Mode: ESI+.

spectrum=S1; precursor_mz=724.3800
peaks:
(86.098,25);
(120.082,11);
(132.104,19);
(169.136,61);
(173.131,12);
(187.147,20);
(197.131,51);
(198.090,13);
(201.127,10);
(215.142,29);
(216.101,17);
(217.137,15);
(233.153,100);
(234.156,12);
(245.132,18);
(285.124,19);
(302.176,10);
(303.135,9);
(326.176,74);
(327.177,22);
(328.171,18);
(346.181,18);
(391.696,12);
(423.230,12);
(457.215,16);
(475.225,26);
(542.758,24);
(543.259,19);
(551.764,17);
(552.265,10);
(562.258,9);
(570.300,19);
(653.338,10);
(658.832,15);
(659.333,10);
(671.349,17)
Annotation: Fragments with one fitting formula: 132.104 C6H14NO2+, 86.098 C5H12N+. No confident formula. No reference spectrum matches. RT 233 s.

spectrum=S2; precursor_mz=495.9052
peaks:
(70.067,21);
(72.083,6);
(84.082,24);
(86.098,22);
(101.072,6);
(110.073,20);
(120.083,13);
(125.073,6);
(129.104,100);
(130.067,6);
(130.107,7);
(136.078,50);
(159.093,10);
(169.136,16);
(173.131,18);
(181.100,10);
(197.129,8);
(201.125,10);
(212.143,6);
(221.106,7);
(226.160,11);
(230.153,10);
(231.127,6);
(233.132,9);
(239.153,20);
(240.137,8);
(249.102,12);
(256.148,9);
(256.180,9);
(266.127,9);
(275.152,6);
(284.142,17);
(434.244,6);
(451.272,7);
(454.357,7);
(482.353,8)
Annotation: Fragments with one fitting formula: 136.078 C8H10NO+, 130.067 C9H8N+, 101.072 C4H9N2O+, 86.098 C5H12N+, 84.082 C5H10N+. No confident formula. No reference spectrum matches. RT 233 s.

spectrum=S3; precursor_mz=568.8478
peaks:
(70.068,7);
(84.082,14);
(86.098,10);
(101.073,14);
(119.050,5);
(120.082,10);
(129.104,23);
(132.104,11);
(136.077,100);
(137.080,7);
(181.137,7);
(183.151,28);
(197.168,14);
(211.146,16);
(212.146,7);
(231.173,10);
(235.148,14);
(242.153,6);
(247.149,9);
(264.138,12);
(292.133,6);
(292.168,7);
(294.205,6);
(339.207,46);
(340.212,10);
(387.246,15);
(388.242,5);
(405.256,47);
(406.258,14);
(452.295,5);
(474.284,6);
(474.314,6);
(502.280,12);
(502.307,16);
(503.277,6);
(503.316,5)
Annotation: Fragments with one fitting formula: 136.077 C8H10NO+, 84.082 C5H10N+. No confident formula. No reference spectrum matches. RT 234 s.

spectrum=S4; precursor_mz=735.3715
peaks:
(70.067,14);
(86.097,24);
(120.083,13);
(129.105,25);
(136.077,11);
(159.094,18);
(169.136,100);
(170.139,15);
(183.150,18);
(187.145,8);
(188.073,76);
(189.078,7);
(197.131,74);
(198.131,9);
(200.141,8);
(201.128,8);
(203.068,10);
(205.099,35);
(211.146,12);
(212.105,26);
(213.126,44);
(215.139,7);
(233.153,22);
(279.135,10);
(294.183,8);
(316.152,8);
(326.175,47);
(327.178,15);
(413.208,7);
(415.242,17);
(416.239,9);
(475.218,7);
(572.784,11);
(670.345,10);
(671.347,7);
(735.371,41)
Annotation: Fragments with one fitting formula: 169.136 C9H17N2O+, 86.097 C5H12N+, 70.067 C4H8N+. No confident formula. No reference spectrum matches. RT 234 s.

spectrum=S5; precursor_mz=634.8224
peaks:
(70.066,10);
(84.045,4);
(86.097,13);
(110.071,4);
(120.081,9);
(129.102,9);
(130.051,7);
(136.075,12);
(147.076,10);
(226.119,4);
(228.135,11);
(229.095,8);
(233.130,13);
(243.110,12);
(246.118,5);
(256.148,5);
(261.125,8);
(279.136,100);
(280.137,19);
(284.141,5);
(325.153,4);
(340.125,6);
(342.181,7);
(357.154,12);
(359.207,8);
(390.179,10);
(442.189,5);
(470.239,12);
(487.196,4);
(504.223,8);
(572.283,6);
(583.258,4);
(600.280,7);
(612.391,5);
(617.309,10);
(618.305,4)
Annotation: Fragments with one fitting formula: 147.076 C5H11N2O3+, 86.097 C5H12N+, 70.066 C4H8N+. No confident formula. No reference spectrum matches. RT 235 s.

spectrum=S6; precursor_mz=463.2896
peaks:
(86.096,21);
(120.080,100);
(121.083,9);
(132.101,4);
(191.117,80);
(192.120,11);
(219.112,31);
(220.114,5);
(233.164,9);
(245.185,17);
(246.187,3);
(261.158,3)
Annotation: Ion formula probably C24H39N4O5+. This scan alone may not settle the call. Confidence 0.83. RT 236 s.
Annotated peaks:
  m/z 86.096 C5H12N+

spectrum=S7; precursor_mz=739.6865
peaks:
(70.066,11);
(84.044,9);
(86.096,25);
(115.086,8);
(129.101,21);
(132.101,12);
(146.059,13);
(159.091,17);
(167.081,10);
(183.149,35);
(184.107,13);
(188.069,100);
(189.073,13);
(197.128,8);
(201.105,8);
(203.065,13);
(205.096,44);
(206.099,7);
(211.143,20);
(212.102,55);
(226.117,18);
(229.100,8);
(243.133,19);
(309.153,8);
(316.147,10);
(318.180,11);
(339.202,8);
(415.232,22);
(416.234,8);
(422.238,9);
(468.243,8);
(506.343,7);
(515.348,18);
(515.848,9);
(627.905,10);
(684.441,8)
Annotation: Fragments with one fitting formula: 115.086 C5H11N2O+, 86.096 C5H12N+, 70.066 C4H8N+. No confident formula. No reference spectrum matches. RT 237 s.

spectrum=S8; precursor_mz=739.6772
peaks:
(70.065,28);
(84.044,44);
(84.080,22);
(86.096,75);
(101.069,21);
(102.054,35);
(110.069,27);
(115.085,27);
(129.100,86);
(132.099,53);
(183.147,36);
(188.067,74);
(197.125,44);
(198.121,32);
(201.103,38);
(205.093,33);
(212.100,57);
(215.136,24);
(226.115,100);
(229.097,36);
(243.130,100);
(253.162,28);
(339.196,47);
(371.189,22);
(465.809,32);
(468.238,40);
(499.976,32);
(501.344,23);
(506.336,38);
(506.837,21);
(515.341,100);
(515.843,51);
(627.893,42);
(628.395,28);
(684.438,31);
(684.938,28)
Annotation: Fragments with one fitting formula: 102.054 C4H8NO2+, 86.096 C5H12N+, 84.080 C5H10N+, 70.065 C4H8N+. No confident formula. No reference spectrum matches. RT 239 s.

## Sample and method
Source: Mus musculus
Mass spectrometer: impact
Method: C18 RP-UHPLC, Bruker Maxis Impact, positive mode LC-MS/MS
